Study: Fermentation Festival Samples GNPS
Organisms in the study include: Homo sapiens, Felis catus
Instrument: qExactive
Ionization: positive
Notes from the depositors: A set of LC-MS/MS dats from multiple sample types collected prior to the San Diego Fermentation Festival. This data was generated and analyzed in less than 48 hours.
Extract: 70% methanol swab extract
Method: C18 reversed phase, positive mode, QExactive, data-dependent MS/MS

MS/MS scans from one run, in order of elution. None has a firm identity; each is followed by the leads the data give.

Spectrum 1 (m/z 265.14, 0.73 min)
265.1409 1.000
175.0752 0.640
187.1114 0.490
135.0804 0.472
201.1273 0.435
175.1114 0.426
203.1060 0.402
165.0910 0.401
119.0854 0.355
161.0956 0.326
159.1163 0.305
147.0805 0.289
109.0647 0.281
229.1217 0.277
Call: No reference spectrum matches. Formula: undetermined. Low-mass fragments fit 109.0647 C7H9O+.

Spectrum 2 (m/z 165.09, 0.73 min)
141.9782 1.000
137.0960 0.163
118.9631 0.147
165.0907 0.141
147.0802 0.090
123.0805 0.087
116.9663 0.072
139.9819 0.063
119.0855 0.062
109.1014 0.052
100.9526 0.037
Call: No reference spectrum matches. Formula: undetermined. Low-mass fragments fit 137.0960 C9H13O+, 123.0805 C8H11O+, 119.0855 C9H11+, 109.1014 C8H13+.

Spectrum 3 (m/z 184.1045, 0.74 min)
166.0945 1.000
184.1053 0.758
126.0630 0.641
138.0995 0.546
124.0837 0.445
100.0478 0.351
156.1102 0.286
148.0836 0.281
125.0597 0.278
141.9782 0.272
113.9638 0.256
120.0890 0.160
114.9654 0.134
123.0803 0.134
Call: Composition C10H15O3+; not identified further. What was isolated is the M+1 isotope of that ion.

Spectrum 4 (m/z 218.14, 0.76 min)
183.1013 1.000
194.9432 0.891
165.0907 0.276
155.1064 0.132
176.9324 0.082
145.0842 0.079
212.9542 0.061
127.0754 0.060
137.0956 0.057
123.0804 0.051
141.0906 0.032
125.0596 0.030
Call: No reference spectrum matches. Formula: undetermined. Low-mass fragments fit 155.1064 C9H15O2+, 127.0754 C7H11O2+.

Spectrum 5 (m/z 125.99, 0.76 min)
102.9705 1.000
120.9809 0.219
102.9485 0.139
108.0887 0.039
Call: Reads as inorganic or metal-containing ion.

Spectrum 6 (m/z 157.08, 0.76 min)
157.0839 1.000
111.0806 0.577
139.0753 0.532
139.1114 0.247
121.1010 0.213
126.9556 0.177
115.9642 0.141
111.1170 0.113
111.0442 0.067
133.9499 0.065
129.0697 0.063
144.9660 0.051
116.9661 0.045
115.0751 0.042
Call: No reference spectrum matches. Formula: undetermined.

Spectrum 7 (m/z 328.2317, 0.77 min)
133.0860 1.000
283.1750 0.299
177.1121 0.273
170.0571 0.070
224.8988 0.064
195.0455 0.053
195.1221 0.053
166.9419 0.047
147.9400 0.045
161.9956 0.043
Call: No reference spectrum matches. Formula: undetermined.

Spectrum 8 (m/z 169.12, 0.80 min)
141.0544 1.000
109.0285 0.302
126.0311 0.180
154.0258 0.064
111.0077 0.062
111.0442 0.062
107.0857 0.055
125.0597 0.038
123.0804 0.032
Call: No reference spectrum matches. Formula: undetermined.

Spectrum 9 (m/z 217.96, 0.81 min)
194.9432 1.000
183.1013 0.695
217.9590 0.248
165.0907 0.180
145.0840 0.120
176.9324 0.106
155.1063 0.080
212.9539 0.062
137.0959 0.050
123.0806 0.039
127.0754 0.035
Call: Reads as inorganic or metal-containing ion. This scan alone may not settle the call.

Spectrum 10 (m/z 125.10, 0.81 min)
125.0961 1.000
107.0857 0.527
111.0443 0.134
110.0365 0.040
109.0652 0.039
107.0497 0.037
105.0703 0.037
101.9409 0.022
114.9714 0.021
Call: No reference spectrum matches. Formula: undetermined.

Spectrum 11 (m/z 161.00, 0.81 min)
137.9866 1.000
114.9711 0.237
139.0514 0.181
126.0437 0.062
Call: Reads as inorganic or metal-containing ion. This scan alone may not settle the call.

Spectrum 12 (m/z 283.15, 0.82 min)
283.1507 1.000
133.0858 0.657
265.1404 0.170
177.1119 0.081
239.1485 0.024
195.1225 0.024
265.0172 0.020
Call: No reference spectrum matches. Formula: undetermined. Low-mass fragments fit 133.0858 C6H13O3+.

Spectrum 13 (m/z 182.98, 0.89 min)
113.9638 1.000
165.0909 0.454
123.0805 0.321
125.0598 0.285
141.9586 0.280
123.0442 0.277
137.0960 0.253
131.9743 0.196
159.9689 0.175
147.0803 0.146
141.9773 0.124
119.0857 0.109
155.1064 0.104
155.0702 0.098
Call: Reads as inorganic or metal-containing ion. This scan alone may not settle the call.

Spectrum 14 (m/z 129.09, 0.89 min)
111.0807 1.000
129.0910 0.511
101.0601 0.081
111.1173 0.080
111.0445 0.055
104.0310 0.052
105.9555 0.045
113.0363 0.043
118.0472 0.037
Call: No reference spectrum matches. Formula: undetermined. Low-mass fragments fit 111.0807 C7H11O+, 101.0601 C5H9O2+.

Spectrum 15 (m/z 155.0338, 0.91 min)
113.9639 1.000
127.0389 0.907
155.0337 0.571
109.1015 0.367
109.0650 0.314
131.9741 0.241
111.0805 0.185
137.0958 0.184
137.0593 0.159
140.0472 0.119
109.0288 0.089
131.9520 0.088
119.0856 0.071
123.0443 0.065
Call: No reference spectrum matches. Formula: undetermined. Low-mass fragments fit 127.0389 C6H7O3+, 123.0443 C7H7O2+, 109.0288 C6H5O2+.

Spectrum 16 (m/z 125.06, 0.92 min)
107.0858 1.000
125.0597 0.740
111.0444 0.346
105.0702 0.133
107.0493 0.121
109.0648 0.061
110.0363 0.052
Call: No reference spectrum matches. Formula: undetermined. Low-mass fragments fit 111.0444 C6H7O2+, 109.0648 C7H9O+, 107.0493 C7H7O+.

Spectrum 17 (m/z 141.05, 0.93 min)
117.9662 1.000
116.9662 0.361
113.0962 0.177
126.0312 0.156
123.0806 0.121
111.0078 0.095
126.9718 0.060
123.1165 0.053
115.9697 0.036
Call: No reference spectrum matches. Formula: undetermined.

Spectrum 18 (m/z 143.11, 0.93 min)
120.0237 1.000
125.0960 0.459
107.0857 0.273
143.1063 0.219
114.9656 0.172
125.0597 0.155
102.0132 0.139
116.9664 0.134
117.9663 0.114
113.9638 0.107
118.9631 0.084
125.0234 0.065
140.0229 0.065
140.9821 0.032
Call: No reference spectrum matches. Formula: undetermined.

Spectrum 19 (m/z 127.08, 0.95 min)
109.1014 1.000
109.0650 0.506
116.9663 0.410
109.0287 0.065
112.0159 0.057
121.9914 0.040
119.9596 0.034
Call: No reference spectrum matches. Formula: undetermined.

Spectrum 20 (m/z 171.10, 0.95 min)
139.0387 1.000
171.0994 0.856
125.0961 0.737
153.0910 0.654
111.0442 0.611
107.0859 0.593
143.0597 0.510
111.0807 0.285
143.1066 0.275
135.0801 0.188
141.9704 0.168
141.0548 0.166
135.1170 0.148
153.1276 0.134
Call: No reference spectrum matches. Formula: undetermined. Low-mass fragments fit 143.1066 C8H15O2+, 141.0548 C7H9O3+, 125.0961 C8H13O+, 111.0807 C7H11O+, 111.0442 C6H7O2+, 107.0859 C8H11+.

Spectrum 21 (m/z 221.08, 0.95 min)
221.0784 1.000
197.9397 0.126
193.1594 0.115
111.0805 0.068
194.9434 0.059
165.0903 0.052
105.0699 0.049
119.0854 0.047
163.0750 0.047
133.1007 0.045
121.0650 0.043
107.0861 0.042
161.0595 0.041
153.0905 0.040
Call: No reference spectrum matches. Formula: undetermined. Low-mass fragments fit 133.1007 C10H13+, 121.0650 C8H9O+, 119.0854 C9H11+, 111.0805 C7H11O+, 107.0861 C8H11+, 105.0699 C8H9+.

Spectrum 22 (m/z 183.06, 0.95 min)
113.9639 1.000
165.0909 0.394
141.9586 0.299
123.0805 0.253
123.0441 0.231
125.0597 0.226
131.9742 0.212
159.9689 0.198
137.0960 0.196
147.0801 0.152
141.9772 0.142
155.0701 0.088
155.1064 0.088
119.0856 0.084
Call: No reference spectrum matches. Formula: undetermined. Low-mass fragments fit 123.0805 C8H11O+.

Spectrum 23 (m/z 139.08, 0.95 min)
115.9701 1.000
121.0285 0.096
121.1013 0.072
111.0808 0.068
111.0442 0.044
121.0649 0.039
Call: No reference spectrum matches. Formula: undetermined.

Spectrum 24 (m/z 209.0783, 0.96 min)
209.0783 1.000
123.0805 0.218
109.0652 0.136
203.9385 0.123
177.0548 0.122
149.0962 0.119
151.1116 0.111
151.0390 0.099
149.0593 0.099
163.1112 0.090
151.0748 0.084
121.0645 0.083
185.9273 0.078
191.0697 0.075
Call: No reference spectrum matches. Formula: undetermined. Low-mass fragments fit 123.0805 C8H11O+, 109.0652 C7H9O+.

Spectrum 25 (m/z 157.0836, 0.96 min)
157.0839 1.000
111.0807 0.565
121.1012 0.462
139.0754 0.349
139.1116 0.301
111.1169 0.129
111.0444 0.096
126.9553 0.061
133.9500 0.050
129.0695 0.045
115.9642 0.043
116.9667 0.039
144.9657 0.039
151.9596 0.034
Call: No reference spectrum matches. Formula: undetermined. Low-mass fragments fit 111.0444 C6H7O2+.

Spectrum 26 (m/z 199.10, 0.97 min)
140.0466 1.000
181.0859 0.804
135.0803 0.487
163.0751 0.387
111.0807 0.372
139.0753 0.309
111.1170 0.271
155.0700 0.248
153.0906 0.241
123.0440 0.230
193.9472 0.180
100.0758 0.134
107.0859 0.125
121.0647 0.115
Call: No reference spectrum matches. Formula: undetermined. Low-mass fragments fit 111.1170 C8H15+, 107.0859 C8H11+.

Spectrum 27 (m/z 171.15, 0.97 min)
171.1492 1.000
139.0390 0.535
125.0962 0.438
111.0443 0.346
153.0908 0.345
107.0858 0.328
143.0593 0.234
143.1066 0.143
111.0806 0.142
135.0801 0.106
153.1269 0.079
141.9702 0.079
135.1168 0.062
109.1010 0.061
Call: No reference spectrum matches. Formula: undetermined. Low-mass fragments fit 125.0962 C8H13O+, 111.0806 C7H11O+, 109.1010 C8H13+.

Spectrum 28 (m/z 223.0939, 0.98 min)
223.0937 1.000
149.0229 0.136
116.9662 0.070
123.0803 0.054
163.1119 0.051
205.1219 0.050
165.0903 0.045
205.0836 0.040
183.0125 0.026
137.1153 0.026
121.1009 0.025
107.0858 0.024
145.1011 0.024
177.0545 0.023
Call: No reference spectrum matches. Formula: undetermined. Low-mass fragments fit 123.0803 C8H11O+, 121.1009 C9H13+, 107.0858 C8H11+.

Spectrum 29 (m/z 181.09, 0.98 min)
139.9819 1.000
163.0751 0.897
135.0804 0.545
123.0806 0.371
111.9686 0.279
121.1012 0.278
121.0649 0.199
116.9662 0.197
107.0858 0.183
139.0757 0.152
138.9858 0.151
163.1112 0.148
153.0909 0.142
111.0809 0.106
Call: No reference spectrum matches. Formula: undetermined. Low-mass fragments fit 121.1012 C9H13+.
